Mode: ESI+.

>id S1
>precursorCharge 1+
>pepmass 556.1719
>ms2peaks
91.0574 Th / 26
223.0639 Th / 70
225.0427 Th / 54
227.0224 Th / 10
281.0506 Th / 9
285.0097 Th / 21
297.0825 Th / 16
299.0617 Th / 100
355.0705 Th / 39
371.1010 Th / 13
Likely siloxane background ion. Observed at 11.6 min.

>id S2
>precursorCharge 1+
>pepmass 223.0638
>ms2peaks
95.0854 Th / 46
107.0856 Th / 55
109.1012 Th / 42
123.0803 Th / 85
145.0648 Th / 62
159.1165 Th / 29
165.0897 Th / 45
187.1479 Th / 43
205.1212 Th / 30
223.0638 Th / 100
Small ions: 107.0856 C8H11+, 95.0854 C7H11+. No formula scored well. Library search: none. Observed at 10.0 min.

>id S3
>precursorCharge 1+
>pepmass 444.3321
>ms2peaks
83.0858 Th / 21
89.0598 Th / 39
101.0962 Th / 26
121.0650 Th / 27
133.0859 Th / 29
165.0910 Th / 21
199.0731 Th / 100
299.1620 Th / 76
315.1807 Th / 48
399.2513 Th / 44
Composition C24H46NO6+; not identified further. Likely class: Benzene and substituted derivatives. Observed at 10.4 min.
Peak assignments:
- 315.1807: C16H27O6+
- 165.0910: C10H13O2+
- 121.0650: C8H9O+
- 101.0962: C6H13O+
- 83.0858: C6H11+

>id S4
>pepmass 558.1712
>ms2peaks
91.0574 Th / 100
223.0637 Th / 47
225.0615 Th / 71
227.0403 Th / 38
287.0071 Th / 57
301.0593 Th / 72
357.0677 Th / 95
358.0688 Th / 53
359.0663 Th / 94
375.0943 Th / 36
No formula scored well. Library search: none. Observed at 11.2 min.

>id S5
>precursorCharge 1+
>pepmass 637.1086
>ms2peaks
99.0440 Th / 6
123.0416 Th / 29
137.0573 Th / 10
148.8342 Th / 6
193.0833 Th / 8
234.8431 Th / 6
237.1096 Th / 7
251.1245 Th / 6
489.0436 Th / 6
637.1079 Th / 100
Small ions: 99.0440 C5H7O2+. No formula scored well. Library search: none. Observed at 10.7 min.

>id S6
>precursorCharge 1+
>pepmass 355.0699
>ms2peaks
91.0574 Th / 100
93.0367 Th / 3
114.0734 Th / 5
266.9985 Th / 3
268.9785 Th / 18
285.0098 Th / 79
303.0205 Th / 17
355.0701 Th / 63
Likely siloxane background ion. Observed at 11.2 min.

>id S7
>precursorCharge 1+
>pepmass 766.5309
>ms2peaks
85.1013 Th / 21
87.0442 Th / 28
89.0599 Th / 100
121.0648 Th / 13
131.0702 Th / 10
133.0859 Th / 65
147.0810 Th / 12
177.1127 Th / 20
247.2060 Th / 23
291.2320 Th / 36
[M+NH4]+ of C39H72O13; a weak lead is CCCCCCCCCc1ccc(OCCOCCOCCOCCOCCOCCOCCOCCOCCOCCOCCOCCO)cc1 or something close to it. Observed at 10.6 min.
Peak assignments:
- 291.2320: C19H31O2+
- 247.2060: C17H27O+
- 177.1127: C8H17O4+
- 147.0810: C10H11O+
- 133.0859: C6H13O3+
- 131.0702: C6H11O3+
- 121.0648: C8H9O+
- 89.0599: C4H9O2+
- 87.0442: C4H7O2+
- 85.1013: C6H13+
Candidates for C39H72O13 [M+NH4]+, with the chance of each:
- CCCCCCCCCc1ccc(OCCOCCOCCOCCOCCOCCOCCOCCOCCOCCOCCOCCO)cc1 (33%)
- CCCCCCC(C)(C)c1ccc(OCCOCCOCCOCCOCCOCCOCCOCCOCCOCCOCCOCCO)cc1 (4%)
- none of these (63%)

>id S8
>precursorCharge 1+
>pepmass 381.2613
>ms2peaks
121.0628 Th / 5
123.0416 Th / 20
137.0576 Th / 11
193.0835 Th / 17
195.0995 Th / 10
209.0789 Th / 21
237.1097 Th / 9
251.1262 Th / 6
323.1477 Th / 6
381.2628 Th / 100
Ion C20H38NaO5+, likely [M+Na]+ of C20H38O5; structure open. Observed at 9.8 min.
Peak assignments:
- 381.2628: C20H38NaO5+ precursor
- 251.1262: C12H20NaO4+
- 237.1097: C11H18NaO4+
- 209.0789: C9H14NaO4+
- 195.0995: C9H16NaO3+
- 193.0835: C9H14NaO3+
- 137.0576: C6H10NaO2+
- 121.0628: C6H10NaO+

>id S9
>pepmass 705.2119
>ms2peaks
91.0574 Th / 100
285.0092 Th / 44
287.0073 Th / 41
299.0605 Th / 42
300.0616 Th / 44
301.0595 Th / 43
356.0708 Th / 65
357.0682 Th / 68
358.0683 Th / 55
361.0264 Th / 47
No formula scored well. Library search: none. Observed at 12.0 min.

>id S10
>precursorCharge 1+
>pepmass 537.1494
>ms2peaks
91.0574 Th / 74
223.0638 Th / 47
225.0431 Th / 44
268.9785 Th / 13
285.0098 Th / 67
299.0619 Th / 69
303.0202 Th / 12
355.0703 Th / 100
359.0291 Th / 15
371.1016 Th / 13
Likely siloxane background ion. Observed at 11.2 min.

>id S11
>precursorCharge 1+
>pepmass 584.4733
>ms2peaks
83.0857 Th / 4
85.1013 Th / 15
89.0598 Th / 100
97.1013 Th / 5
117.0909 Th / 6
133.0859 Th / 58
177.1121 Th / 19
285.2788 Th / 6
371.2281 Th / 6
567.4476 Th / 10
[M+NH4]+ of C30H62O9; a weak lead is CCCCCCCCCCCCCCOCCOCCOCCOCCOCCOCCOCCOCCO or something close to it. Observed at 11.3 min.
Peak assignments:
- 567.4476: C30H63O9+
- 371.2281: C16H35O9+
- 285.2788: C18H37O2+
- 177.1121: C8H17O4+
- 133.0859: C6H13O3+
- 117.0909: C6H13O2+
- 97.1013: C7H13+
- 89.0598: C4H9O2+
- 85.1013: C6H13+
- 83.0857: C6H11+
Candidates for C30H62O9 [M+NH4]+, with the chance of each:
- CCCCCCCCCCCCCCOCCOCCOCCOCCOCCOCCOCCOCCO (65%)
- none of these (35%)

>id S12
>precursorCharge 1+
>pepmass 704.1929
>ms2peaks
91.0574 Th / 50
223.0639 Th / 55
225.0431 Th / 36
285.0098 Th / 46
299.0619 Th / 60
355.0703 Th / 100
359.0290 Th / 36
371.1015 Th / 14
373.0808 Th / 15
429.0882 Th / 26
Likely siloxane background ion. Observed at 11.3 min.

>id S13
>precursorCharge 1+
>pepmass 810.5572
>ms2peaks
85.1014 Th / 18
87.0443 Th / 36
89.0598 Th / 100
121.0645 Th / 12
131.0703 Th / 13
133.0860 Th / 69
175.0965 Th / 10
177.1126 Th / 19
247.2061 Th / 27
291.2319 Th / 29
[M+NH4]+ of C41H76O14; a weak lead is CCCCCCCCCc1ccc(OCCOCCOCCOCCOCCOCCOCCOCCOCCOCCOCCOCCOCCO)cc1 or something close to it. Observed at 10.6 min.
Peak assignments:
- 291.2319: C19H31O2+
- 247.2061: C17H27O+
- 177.1126: C8H17O4+
- 175.0965: C8H15O4+
- 133.0860: C6H13O3+
- 131.0703: C6H11O3+
- 121.0645: C8H9O+
- 89.0598: C4H9O2+
- 87.0443: C4H7O2+
- 85.1014: C6H13+
Candidates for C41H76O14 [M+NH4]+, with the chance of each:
- CCCCCCCCCc1ccc(OCCOCCOCCOCCOCCOCCOCCOCCOCCOCCOCCOCCOCCO)cc1 (23%)
- CCCCCCC(C)(C)c1ccc(OCCOCCOCCOCCOCCOCCOCCOCCOCCOCCOCCOCCOCCO)cc1 (5%)
- CCC(C)CCC(CC)c1ccc(OCCOCCOCCOCCOCCOCCOCCOCCOCCOCCOCCOCCOCCO)cc1 (5%)
- CCCCCC(C)(CC)c1ccc(OCCOCCOCCOCCOCCOCCOCCOCCOCCOCCOCCOCCOCCO)cc1 (3%)
- none of these (64%)

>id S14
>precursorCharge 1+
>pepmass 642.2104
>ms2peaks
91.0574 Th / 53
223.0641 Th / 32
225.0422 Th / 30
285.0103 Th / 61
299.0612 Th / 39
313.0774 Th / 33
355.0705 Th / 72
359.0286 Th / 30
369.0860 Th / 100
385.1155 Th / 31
Likely siloxane background ion. Observed at 11.7 min.

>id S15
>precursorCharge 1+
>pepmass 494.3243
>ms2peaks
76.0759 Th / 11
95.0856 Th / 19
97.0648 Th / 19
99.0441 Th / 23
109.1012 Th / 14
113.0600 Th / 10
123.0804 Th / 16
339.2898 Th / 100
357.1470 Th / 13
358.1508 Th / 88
Ion C24H49NO7P+, likely [M+H]+ of C24H48NO7P; structure open. Observed at 10.4 min.
Peak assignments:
- 339.2898: C21H39O3+
- 113.0600: C6H9O2+
- 109.1012: C8H13+
- 99.0441: C5H7O2+
- 97.0648: C6H9O+
- 95.0856: C7H11+
- 76.0759: C3H10NO+
Candidates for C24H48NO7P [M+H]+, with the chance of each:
- CCCCCCCCC=CCCCCCCCC(=O)OCC(O)COP(=O)(O)OCCNC (in silico) (9%)
- CCCCCCCCC=CCCCCCCCC(=O)OC(CO)COP(=O)(O)OCCNC (in silico) (6%)
- none of these (85%)

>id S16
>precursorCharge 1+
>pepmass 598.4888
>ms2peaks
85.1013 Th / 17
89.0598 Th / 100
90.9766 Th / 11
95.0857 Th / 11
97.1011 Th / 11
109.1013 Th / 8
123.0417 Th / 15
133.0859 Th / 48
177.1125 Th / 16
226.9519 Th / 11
[M+NH4]+ of C31H64O9; a weak lead is CCCCCCCCCCCCCCCOCCOCCOCCOCCOCCOCCOCCOCCO or something close to it. Observed at 11.6 min.
Peak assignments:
- 109.1013: C8H13+
- 97.1011: C7H13+
- 95.0857: C7H11+
- 85.1013: C6H13+
Candidates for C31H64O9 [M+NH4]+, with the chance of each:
- CCCCCCCCCCCCCCCOCCOCCOCCOCCOCCOCCOCCOCCO (63%)
- none of these (37%)

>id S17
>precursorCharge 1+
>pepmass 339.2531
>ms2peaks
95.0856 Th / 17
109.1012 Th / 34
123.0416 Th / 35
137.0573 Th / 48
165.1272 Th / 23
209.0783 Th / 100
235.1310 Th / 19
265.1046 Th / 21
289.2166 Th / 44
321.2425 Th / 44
Ion C20H35O4+, likely [M+H]+ of C20H34O4; structure open. Observed at 10.7 min.

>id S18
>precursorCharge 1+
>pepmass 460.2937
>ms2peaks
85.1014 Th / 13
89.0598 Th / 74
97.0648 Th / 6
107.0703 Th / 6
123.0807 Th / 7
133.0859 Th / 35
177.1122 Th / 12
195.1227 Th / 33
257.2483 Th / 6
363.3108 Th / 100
Likely CCCCCCCCCCCCOCCOCCOCCOCCOS(=O)(=O)O or a close isomer (C20H42O8S, [M+NH4]+). Observed at 11.3 min.
Peak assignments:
- 363.3108: C20H43O5+
- 257.2483: C16H33O2+
- 195.1227: C8H19O5+
- 177.1122: C8H17O4+
- 133.0859: C6H13O3+
- 107.0703: C4H11O3+
- 97.0648: C6H9O+
- 89.0598: C4H9O2+
- 85.1014: C6H13+
Candidates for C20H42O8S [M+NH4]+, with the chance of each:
- CCCCCCCCCCCCOCCOCCOCCOCCOS(=O)(=O)O (74%)
- none of these (26%)

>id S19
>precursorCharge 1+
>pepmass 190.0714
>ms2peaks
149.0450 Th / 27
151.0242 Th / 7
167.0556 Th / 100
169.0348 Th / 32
Likely siloxane background ion. Observed at 10.9 min.

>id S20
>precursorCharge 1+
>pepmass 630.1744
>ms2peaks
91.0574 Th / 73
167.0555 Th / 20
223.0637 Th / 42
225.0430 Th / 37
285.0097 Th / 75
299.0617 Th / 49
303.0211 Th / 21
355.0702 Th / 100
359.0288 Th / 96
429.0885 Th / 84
Likely siloxane background ion. Observed at 11.0 min.

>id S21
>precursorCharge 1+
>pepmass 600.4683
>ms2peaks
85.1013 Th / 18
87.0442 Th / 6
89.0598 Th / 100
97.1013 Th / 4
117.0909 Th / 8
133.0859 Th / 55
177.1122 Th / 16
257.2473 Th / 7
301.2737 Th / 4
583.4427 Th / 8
[M+NH4]+ of C30H62O10; a weak lead is CCCCCCCCCCOCC(C)OCC(C)OCCOCCOCCOCCOCCOCCOCCO or something close to it. Likely class: Organooxygen compounds. Observed at 10.8 min.
Peak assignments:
- 583.4427: C30H63O10+
- 301.2737: C18H37O3+
- 257.2473: C16H33O2+
- 177.1122: C8H17O4+
- 133.0859: C6H13O3+
- 117.0909: C6H13O2+
- 89.0598: C4H9O2+
- 87.0442: C4H7O2+
- 85.1013: C6H13+
Candidates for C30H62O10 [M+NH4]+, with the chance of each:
- CCCCCCCCCCOCC(C)OCC(C)OCCOCCOCCOCCOCCOCCOCCO (50%)
- Polidocanol, CCCCCCCCCCCCOCCOCCOCCOCCOCCOCCOCCOCCOCCO (3%)
- none of these (47%)

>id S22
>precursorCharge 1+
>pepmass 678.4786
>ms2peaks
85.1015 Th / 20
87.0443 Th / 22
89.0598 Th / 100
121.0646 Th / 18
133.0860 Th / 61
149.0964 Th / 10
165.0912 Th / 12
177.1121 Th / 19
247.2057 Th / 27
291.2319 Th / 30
[M+NH4]+ of C35H64O11; a weak lead is CCCCCCCCCc1ccc(OCCOCCOCCOCCOCCOCCOCCOCCOCCOCCO)cc1 or something close to it. Observed at 10.7 min.
Peak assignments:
- 291.2319: C19H31O2+
- 247.2057: C17H27O+
- 177.1121: C8H17O4+
- 165.0912: C10H13O2+
- 149.0964: C10H13O+
- 133.0860: C6H13O3+
- 121.0646: C8H9O+
- 89.0598: C4H9O2+
- 87.0443: C4H7O2+
- 85.1015: C6H13+
Candidates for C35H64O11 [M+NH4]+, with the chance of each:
- CCCCCCCCCc1ccc(OCCOCCOCCOCCOCCOCCOCCOCCOCCOCCO)cc1 (18%)
- CCCCCCC(C)(C)c1ccc(OCCOCCOCCOCCOCCOCCOCCOCCOCCOCCO)cc1 (14%)
- CC(C)CC(C)CC(C)c1ccc(OCCOCCOCCOCCOCCOCCOCCOCCOCCOCCO)cc1 (6%)
- none of these (62%)

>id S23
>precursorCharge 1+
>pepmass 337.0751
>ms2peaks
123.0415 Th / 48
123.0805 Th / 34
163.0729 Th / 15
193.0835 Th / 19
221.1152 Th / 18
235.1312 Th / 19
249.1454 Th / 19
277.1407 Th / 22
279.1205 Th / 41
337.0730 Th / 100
No formula scored well. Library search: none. Observed at 10.0 min.

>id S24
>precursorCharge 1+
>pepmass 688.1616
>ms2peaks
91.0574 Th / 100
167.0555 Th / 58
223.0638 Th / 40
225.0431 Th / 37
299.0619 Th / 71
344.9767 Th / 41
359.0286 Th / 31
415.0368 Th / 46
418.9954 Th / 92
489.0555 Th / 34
Likely siloxane background ion. Observed at 11.9 min.

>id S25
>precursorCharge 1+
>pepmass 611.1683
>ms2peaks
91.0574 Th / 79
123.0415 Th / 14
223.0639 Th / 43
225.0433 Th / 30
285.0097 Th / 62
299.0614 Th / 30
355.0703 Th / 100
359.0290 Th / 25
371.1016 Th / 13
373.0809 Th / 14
Likely siloxane background ion. Observed at 11.5 min.

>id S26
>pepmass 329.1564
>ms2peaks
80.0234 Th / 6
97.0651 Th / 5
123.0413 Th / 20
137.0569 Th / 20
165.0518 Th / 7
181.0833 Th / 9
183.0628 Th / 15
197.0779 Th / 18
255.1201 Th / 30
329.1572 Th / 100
Ion C14H26NaO7+, likely [M+Na]+ of C14H26O7; structure open. Observed at 11.5 min.
Peak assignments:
- 329.1572: C14H26NaO7+ precursor
- 255.1201: C11H20NaO5+
- 197.0779: C8H14NaO4+
- 183.0628: C7H12NaO4+
- 181.0833: C8H14NaO3+
- 165.0518: C7H10NaO3+
- 137.0569: C6H10NaO2+
- 97.0651: C6H9O+

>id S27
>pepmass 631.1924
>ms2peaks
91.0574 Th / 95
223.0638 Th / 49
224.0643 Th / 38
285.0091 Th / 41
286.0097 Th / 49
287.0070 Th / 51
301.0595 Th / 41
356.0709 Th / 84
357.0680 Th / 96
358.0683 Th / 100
No formula scored well. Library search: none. Observed at 11.5 min.

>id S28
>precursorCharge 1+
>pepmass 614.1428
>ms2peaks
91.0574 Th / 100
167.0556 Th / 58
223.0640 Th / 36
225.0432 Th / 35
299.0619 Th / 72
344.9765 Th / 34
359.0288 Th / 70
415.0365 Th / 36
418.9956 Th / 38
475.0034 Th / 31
Likely siloxane background ion. Observed at 11.5 min.

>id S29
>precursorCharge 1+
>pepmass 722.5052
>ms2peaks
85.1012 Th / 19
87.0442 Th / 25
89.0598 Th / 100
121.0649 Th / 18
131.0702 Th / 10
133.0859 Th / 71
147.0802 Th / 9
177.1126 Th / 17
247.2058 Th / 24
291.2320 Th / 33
[M+NH4]+ of C37H68O12; a weak lead is CCCCCCCCCc1ccc(OCCOCCOCCOCCOCCOCCOCCOCCOCCOCCOCCO)cc1 or something close to it. Observed at 10.6 min.
Peak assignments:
- 291.2320: C19H31O2+
- 247.2058: C17H27O+
- 177.1126: C8H17O4+
- 147.0802: C10H11O+
- 133.0859: C6H13O3+
- 131.0702: C6H11O3+
- 121.0649: C8H9O+
- 89.0598: C4H9O2+
- 87.0442: C4H7O2+
- 85.1012: C6H13+
Candidates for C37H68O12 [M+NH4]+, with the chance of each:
- CCCCCCCCCc1ccc(OCCOCCOCCOCCOCCOCCOCCOCCOCCOCCOCCO)cc1 (37%)
- CCCCCCC(C)(C)c1ccc(OCCOCCOCCOCCOCCOCCOCCOCCOCCOCCOCCO)cc1 (11%)
- CCC(C)CCC(CC)c1ccc(OCCOCCOCCOCCOCCOCCOCCOCCOCCOCCOCCO)cc1 (6%)
- none of these (46%)

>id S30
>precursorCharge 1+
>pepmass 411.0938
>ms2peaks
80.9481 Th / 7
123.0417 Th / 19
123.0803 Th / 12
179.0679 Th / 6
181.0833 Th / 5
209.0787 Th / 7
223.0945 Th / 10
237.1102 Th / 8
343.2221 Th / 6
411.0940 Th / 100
No formula scored well. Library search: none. Observed at 10.5 min.

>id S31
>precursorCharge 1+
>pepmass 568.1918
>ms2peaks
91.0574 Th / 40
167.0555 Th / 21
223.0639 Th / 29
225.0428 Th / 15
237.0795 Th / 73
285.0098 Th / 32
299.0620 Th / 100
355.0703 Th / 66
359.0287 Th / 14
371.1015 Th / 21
Likely siloxane background ion. Observed at 11.8 min.

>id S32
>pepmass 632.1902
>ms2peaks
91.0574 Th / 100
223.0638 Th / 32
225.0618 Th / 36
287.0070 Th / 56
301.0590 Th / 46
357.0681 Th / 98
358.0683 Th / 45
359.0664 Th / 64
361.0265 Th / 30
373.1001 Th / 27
No formula scored well. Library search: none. Observed at 11.5 min.

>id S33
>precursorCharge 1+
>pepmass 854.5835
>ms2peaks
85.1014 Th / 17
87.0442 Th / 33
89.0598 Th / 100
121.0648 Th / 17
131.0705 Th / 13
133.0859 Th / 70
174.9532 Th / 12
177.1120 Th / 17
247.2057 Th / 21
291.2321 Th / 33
[M+NH4]+ of C43H80O15; a weak lead is CCCCCCCCCc1ccc(OCCOCCOCCOCCOCCOCCOCCOCCOCCOCCOCCOCCOCCOCCO)cc1 or something close to it. Observed at 10.6 min.
Peak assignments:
- 291.2321: C19H31O2+
- 247.2057: C17H27O+
- 177.1120: C8H17O4+
- 133.0859: C6H13O3+
- 131.0705: C6H11O3+
- 121.0648: C8H9O+
- 89.0598: C4H9O2+
- 87.0442: C4H7O2+
- 85.1014: C6H13+
Candidates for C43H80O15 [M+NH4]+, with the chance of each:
- CCCCCCCCCc1ccc(OCCOCCOCCOCCOCCOCCOCCOCCOCCOCCOCCOCCOCCOCCO)cc1 (33%)
- CCC(C)CCC(CC)c1ccc(OCCOCCOCCOCCOCCOCCOCCOCCOCCOCCOCCOCCOCCOCCO)cc1 (6%)
- CCCCCCC(C)(C)c1ccc(OCCOCCOCCOCCOCCOCCOCCOCCOCCOCCOCCOCCOCCOCCO)cc1 (4%)
- none of these (57%)

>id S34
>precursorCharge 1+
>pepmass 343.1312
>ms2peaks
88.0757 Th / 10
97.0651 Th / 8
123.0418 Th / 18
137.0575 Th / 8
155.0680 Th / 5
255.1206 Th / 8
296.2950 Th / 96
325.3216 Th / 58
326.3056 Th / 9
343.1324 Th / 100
Small ions: 97.0651 C6H9O+, 88.0757 C4H10NO+. No formula scored well. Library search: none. Observed at 9.9 min.

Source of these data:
Species named by the depositors: Coral
Instrument: Q Exactive
Data set: Coral Organelles
Repository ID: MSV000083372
